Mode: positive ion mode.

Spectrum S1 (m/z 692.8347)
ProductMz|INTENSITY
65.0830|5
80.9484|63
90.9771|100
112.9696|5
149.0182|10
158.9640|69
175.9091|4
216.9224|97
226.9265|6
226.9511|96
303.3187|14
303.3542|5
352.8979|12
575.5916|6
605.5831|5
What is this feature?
Likely inorganic or metal-containing ion. (p = 0.80). It comes off at 432 s.

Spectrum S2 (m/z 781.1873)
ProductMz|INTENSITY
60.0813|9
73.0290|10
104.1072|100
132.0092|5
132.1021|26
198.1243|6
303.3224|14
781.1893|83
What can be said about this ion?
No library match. No formula scored well. Low-mass fragments fit 132.1021 C6H14NO2+, 104.1072 C5H14NO+. It comes off at 433 s.

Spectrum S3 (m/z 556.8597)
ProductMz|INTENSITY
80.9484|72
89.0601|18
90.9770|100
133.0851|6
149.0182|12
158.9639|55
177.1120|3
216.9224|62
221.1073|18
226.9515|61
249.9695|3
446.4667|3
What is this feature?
Likely inorganic or metal-containing ion. (p = 0.80). It comes off at 438 s.

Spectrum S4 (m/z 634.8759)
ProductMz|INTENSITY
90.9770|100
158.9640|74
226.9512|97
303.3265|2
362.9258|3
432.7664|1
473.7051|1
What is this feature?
Likely inorganic or metal-containing ion. (p = 0.80). It comes off at 441 s.

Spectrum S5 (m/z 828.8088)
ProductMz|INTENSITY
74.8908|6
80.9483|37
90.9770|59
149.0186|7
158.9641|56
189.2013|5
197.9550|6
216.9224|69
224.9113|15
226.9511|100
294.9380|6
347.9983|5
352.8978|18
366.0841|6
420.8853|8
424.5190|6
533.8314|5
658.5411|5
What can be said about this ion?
Likely salt cluster ion: C11H11O22ClNa13+. (p = 0.81). It comes off at 442 s.

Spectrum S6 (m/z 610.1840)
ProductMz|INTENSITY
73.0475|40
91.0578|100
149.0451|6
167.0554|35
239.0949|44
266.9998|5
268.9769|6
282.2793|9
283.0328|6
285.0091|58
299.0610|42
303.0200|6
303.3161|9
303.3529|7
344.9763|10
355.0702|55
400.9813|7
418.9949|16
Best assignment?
Likely siloxane background ion. (p = 0.95). It comes off at 441 s.

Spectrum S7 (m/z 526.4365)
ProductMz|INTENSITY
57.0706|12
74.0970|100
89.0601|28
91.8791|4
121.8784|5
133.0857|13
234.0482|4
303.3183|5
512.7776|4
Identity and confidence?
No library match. No formula scored well. Low-mass fragments fit 133.0857 C6H13O3+, 89.0601 C4H9O2+. It comes off at 437 s.

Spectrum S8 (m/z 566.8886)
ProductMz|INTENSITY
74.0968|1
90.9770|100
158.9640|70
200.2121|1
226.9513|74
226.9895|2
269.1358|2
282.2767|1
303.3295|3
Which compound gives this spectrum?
Likely inorganic or metal-containing ion. (p = 0.80). It comes off at 434 s.

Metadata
Sample origin: Escherichia coli
MS platform: Q Exactive HF
Study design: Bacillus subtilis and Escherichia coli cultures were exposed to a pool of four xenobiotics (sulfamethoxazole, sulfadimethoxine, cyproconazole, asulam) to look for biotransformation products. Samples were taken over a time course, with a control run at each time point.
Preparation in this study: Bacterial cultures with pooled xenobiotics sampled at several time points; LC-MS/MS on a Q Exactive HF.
This injection: method: Q Exactive HF; time: time point 2
Data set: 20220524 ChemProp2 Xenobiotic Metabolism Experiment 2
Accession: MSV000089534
